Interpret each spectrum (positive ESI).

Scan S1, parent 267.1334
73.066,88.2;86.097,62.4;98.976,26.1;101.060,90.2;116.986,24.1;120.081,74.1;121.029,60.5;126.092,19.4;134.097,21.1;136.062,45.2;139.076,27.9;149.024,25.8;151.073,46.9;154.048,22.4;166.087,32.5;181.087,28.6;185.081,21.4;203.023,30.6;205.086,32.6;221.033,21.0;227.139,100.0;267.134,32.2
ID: Ion formula probably C13H19N2O4+. The call may need more than this one scan. Observed at 3.4 min.
Fragment ions: m/z 267.134 precursor | m/z 205.086 C12H13O3+ loss of CH6N2O | m/z 185.081 C9H13O4+ loss of C4H6N2 | m/z 181.087 C10H13O3+ loss of C3H6N2O | m/z 166.087 C9H12NO2+ | m/z 149.024 C8H5O3+ | m/z 139.076 C8H11O2+ | m/z 134.097 C9H12N+ | m/z 126.092 C7H12NO+ | m/z 121.029 C7H5O2+ | m/z 120.081 C8H10N+ | m/z 101.060 C5H9O2+ | m/z 86.097 C5H12N+ | m/z 73.066 C4H9O+
Ranked candidates for C13H18N2O4 [M+H]+: 13% 2-(4-aminobutanoylamino)-3-(4-hydroxyphenyl)propanoic acid, NCCCC(=O)NC(Cc1ccc(O)cc1)C(=O)O | 4% CC(CC(N)=O)NC(Cc1ccc(O)cc1)C(=O)O | 83% something else

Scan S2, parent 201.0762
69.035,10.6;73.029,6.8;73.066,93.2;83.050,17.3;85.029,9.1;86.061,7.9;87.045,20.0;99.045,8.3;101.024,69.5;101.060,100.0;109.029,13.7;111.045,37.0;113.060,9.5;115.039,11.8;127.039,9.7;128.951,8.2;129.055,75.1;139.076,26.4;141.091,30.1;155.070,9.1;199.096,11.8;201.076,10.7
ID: Ion formula probably C9H13O5+. Observed at 3.3 min.
Fragment ions: m/z 201.076 precursor | m/z 155.070 C8H11O3+ loss of CH2O2 | m/z 139.076 C8H11O2+ loss of CH2O3 | m/z 129.055 C6H9O3+ loss of C3H4O2 | m/z 127.039 C6H7O3+ loss of C3H6O2 | m/z 115.039 C5H7O3+ loss of C4H6O2 | m/z 113.060 C6H9O2+ loss of C3H4O3 | m/z 111.045 C6H7O2+ loss of C3H6O3 | m/z 109.029 C6H5O2+ loss of C3H8O3 | m/z 101.060 C5H9O2+ | m/z 101.024 C4H5O3+ | m/z 99.045 C5H7O2+ | m/z 87.045 C4H7O2+ | m/z 85.029 C4H5O2+ | m/z 83.050 C5H7O+ | m/z 73.066 C4H9O+ | m/z 73.029 C3H5O2+ | m/z 69.035 C4H5O+

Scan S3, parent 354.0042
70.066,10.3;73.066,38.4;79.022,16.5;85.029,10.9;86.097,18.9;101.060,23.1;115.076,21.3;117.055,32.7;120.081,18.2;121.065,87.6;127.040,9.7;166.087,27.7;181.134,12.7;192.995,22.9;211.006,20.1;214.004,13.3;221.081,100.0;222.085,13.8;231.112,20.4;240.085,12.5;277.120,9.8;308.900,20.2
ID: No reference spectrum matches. No formula scored well. By mass alone: 127.040 C6H7O3+, 121.065 C8H9O+, 120.081 C8H10N+, 117.055 C5H9O3+, 115.076 C6H11O2+, 101.060 C5H9O2+, 86.097 C5H12N+, 85.029 C4H5O2+, 73.066 C4H9O+. Observed at 3.6 min.

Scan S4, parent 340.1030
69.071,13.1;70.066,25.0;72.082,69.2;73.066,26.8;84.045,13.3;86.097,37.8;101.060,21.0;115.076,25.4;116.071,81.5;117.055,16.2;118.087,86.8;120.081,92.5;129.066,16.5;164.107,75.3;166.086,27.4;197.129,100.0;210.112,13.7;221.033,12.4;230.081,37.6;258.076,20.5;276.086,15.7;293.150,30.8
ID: C15H18NO8+; most likely C15H17NO8 as [M+H]+. No structure assigned. Likely class: Carboxylic acids and derivatives. Observed at 3.5 min.
Fragment ions: m/z 276.086 C14H14NO5+ loss of CH2O2 + H2O | m/z 258.076 C14H12NO4+ loss of CH6O4 | m/z 230.081 C13H12NO3+ | m/z 221.033 C10H7NO5+• | m/z 210.112 C11H16NO3+ | m/z 166.086 C9H12NO2+ | m/z 164.107 C10H14NO+ | m/z 120.081 C8H10N+ | m/z 118.087 C5H12NO2+ | m/z 117.055 C5H9O3+ | m/z 116.071 C5H10NO2+ | m/z 115.076 C6H11O2+ | m/z 101.060 C5H9O2+ | m/z 86.097 C5H12N+ | m/z 84.045 C4H6NO+ | m/z 73.066 C4H9O+ | m/z 72.082 C4H10N+ | m/z 70.066 C4H8N+ | m/z 69.071 C5H9+
Ranked candidates for C15H17NO8 [M+H]+: 12% O=C(O)CC(O)(CC(=O)NC(Cc1ccccc1)C(=O)O)C(=O)O | 6% O=C(O)CC(O)(CC(=O)O)C(=O)NC(Cc1ccccc1)C(=O)O | 82% something else

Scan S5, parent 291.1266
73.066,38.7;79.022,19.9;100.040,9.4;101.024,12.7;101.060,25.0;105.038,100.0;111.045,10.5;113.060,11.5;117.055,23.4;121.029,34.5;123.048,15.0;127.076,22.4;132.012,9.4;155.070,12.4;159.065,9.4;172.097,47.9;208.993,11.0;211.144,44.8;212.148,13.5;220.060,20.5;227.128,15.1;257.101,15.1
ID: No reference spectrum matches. No formula scored well. By mass alone: 127.076 C7H11O2+, 117.055 C5H9O3+, 113.060 C6H9O2+, 111.045 C6H7O2+, 101.060 C5H9O2+, 101.024 C4H5O3+, 73.066 C4H9O+. Observed at 3.3 min.

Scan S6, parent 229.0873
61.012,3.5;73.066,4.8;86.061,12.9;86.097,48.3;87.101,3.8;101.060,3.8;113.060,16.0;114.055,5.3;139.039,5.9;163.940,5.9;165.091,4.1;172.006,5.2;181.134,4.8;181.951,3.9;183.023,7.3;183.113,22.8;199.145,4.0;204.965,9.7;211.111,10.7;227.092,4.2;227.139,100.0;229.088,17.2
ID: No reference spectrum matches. No formula scored well. By mass alone: 86.097 C5H12N+, 86.061 C4H8NO+. Observed at 3.4 min.

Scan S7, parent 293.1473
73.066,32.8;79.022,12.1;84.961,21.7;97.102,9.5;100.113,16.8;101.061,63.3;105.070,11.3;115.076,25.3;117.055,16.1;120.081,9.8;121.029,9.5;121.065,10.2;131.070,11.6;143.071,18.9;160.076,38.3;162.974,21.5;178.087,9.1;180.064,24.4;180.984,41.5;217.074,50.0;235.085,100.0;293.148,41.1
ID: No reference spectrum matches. No formula scored well. By mass alone: 143.071 C7H11O3+, 121.065 C8H9O+, 120.081 C8H10N+, 117.055 C5H9O3+, 115.076 C6H11O2+, 105.070 C8H9+, 101.061 C5H9O2+, 100.113 C6H14N+, 97.102 C7H13+. Observed at 3.8 min.

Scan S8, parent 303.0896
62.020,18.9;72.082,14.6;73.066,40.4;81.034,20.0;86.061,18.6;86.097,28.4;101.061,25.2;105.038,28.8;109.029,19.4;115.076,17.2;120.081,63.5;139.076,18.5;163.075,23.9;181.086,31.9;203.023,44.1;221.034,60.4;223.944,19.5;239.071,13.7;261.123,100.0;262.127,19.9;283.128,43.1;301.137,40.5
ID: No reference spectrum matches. No formula scored well. By mass alone: 120.081 C8H10N+, 115.076 C6H11O2+, 109.029 C6H5O2+, 101.061 C5H9O2+, 86.097 C5H12N+, 86.061 C4H8NO+, 81.034 C5H5O+. Observed at 3.4 min.

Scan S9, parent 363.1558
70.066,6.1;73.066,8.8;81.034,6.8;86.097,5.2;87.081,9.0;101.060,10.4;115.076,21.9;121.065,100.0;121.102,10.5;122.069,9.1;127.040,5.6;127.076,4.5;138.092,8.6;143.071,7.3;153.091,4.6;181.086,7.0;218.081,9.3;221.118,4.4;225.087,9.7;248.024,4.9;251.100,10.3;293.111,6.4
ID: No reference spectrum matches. No formula scored well. By mass alone: 143.071 C7H11O3+, 138.092 C8H12NO+, 127.040 C6H7O3+, 121.102 C9H13+, 121.065 C8H9O+, 115.076 C6H11O2+, 101.060 C5H9O2+, 87.081 C5H11O+, 86.097 C5H12N+, 81.034 C5H5O+. Observed at 3.6 min.

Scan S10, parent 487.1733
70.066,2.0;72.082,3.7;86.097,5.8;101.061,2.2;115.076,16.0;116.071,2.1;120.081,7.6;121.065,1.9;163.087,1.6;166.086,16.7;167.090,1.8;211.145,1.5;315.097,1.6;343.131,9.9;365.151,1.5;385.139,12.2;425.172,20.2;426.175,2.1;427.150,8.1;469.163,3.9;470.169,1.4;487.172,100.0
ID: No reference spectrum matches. Formula candidates: C21H31N2O9S+ 0.26. Mass differences fit H2O to 469.163. By mass alone: 121.065 C8H9O+, 120.081 C8H10N+, 116.071 C5H10NO2+, 115.076 C6H11O2+, 86.097 C5H12N+. Observed at 3.6 min.

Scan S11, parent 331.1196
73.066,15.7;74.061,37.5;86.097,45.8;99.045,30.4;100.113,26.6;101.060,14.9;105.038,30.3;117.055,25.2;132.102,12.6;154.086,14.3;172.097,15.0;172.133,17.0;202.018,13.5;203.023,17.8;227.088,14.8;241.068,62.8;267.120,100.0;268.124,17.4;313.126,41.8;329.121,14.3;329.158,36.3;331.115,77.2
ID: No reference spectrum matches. No formula scored well. By mass alone: 117.055 C5H9O3+, 101.060 C5H9O2+, 100.113 C6H14N+, 99.045 C5H7O2+, 86.097 C5H12N+, 73.066 C4H9O+. Observed at 3.3 min.

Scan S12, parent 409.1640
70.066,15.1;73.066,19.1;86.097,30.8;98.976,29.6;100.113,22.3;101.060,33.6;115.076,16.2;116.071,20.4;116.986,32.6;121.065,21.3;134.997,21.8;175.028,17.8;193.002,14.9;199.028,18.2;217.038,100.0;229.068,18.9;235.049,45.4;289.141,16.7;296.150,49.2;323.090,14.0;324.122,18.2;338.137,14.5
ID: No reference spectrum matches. No formula scored well. By mass alone: 116.071 C5H10NO2+, 115.076 C6H11O2+, 101.060 C5H9O2+, 100.113 C6H14N+, 86.097 C5H12N+, 73.066 C4H9O+, 70.066 C4H8N+. Observed at 3.8 min.

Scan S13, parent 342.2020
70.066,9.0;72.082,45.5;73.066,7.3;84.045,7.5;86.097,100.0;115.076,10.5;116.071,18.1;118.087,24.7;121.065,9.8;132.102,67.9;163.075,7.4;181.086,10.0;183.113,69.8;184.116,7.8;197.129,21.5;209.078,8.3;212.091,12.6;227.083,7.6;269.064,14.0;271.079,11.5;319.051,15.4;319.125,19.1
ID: C16H28N3O5+; most likely C16H27N3O5 as [M+H]+. No structure assigned. Observed at 3.8 min.
Fragment ions: m/z 212.091 C10H14NO4+ | m/z 197.129 C10H17N2O2+ | m/z 183.113 C9H15N2O2+ | m/z 181.086 C10H13O3+ | m/z 163.075 C10H11O2+ | m/z 132.102 C6H14NO2+ | m/z 121.065 C8H9O+ | m/z 118.087 C5H12NO2+ | m/z 116.071 C5H10NO2+ | m/z 115.076 C6H11O2+ | m/z 86.097 C5H12N+ | m/z 84.045 C4H6NO+ | m/z 73.066 C4H9O+ | m/z 72.082 C4H10N+ | m/z 70.066 C4H8N+
Ranked candidates for C16H27N3O5 [M+H]+: 9% CC(C)CC(NC(=O)C(NC(=O)C1CCC(=O)N1)C(C)C)C(=O)O (in silico) | 4% CCC(C)C(NC(=O)C(NC(=O)C1CCC(=O)N1)C(C)C)C(=O)O (in silico) | 87% something else

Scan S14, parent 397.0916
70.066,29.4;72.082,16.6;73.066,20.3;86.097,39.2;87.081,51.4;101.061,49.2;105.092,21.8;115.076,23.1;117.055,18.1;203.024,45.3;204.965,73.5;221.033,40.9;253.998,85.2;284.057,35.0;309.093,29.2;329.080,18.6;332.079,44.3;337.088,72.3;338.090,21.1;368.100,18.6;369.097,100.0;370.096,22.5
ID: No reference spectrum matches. Formula candidates: C13H21N2O10S+ 0.12. Mass differences fit CO to 369.097. By mass alone: 117.055 C5H9O3+, 115.076 C6H11O2+, 105.092 C5H13O2+, 101.061 C5H9O2+, 87.081 C5H11O+, 86.097 C5H12N+, 73.066 C4H9O+, 72.082 C4H10N+, 70.066 C4H8N+. Observed at 3.4 min.

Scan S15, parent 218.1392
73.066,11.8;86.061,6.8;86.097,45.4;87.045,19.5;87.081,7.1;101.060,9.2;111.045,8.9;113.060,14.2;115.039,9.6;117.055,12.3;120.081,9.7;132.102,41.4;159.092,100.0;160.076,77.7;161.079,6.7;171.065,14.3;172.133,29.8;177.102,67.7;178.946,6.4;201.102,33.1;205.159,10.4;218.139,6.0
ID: Ion formula probably C10H20NO4+. Some main peaks are unassigned, so the spectrum may be mixed. Observed at 3.3 min.

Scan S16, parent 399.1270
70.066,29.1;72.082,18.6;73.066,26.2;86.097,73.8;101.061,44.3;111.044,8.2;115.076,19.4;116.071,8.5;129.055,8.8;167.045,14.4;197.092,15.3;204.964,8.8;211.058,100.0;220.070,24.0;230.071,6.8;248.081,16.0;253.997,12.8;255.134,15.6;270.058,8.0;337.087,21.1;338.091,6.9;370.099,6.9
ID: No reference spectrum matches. No formula scored well. By mass alone: 129.055 C6H9O3+, 116.071 C5H10NO2+, 115.076 C6H11O2+, 111.044 C6H7O2+, 101.061 C5H9O2+, 86.097 C5H12N+, 73.066 C4H9O+, 72.082 C4H10N+. Observed at 3.4 min.

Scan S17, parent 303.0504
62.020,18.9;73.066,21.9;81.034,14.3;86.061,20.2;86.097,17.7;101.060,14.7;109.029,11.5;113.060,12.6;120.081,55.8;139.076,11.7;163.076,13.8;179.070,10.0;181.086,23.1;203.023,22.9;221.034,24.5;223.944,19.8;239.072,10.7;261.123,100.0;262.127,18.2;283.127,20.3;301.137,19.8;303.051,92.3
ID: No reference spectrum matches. No formula scored well. By mass alone: 109.029 C6H5O2+, 101.060 C5H9O2+, 86.097 C5H12N+, 86.061 C4H8NO+, 81.034 C5H5O+. Observed at 3.4 min.

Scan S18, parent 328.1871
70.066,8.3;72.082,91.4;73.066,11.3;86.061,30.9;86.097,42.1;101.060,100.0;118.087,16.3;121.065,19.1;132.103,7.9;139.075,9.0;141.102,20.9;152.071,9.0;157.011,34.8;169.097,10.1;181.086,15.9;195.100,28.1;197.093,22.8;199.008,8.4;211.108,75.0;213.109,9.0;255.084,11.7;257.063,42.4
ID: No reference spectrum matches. No formula scored well. By mass alone: 152.071 C8H10NO2+, 132.103 C6H14NO2+, 121.065 C8H9O+, 118.087 C5H12NO2+, 101.060 C5H9O2+, 86.097 C5H12N+, 86.061 C4H8NO+, 73.066 C4H9O+, 70.066 C4H8N+. Observed at 3.4 min.

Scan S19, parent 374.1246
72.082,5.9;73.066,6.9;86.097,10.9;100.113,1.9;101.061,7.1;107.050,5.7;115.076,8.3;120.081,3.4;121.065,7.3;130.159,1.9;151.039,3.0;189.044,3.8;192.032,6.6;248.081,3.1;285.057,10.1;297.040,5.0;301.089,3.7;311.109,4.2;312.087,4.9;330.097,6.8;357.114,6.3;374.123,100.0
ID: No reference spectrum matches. No formula scored well. By mass alone: 130.159 C8H20N+, 120.081 C8H10N+, 115.076 C6H11O2+, 107.050 C7H7O+, 101.061 C5H9O2+, 100.113 C6H14N+, 86.097 C5H12N+, 73.066 C4H9O+. Observed at 3.6 min.

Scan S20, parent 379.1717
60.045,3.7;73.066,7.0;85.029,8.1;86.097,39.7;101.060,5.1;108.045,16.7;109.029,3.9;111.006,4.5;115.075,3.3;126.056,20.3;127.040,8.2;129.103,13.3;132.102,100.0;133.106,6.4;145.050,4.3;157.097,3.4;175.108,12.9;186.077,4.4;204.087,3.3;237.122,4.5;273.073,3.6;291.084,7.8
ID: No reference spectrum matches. Formula candidates: C15H27N2O9+ 0.14. By mass alone: 132.102 C6H14NO2+, 129.103 C6H13N2O+, 127.040 C6H7O3+, 126.056 C6H8NO2+, 108.045 C6H6NO+, 101.060 C5H9O2+, 86.097 C5H12N+, 85.029 C4H5O2+. Observed at 3.4 min.

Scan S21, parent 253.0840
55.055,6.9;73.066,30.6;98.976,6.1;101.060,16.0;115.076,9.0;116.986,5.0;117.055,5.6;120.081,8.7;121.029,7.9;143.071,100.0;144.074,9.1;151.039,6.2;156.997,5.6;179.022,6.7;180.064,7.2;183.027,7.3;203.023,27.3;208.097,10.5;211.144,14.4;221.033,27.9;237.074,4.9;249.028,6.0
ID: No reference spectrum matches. No formula scored well. By mass alone: 143.071 C7H11O3+, 120.081 C8H10N+, 117.055 C5H9O3+, 115.076 C6H11O2+, 101.060 C5H9O2+. Observed at 3.2 min.

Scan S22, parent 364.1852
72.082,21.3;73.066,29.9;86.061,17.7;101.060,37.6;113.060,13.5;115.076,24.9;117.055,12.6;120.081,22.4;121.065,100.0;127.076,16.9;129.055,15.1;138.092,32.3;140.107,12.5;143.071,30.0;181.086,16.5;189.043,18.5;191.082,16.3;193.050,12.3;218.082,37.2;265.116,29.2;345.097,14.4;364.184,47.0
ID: Ion formula probably C16H27N3NaO5+. Another ion of the same compound would help confirm this. Observed at 3.5 min.
Fragment ions: m/z 364.184 precursor | m/z 265.116 C11H18N2NaO4+ loss of C5H9NO | m/z 193.050 C10H9O4+ | m/z 191.082 C10H11N2O2+ | m/z 181.086 C10H13O3+ | m/z 143.071 C7H11O3+ | m/z 140.107 C8H14NO+ | m/z 138.092 C8H12NO+ | m/z 129.055 C6H9O3+ | m/z 127.076 C7H11O2+ | m/z 121.065 C8H9O+ | m/z 120.081 C8H10N+ | m/z 117.055 C5H9O3+ | m/z 115.076 C6H11O2+ | m/z 113.060 C6H9O2+ | m/z 101.060 C5H9O2+ | m/z 86.061 C4H8NO+ | m/z 73.066 C4H9O+ | m/z 72.082 C4H10N+

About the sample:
Organism: Fusarium fujikuroi
MS platform: Q Exactive
Study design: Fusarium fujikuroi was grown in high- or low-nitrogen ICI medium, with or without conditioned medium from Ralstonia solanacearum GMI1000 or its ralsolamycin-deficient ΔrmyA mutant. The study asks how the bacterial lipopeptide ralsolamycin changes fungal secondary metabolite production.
Run details: material: culture extract; medium: low-nitrogen ICI medium (6 mM NH4NO3); treatment: conditioned medium of R. solanacearum GMI1000 (ralsolamycin producer)
Dataset: Fusarium
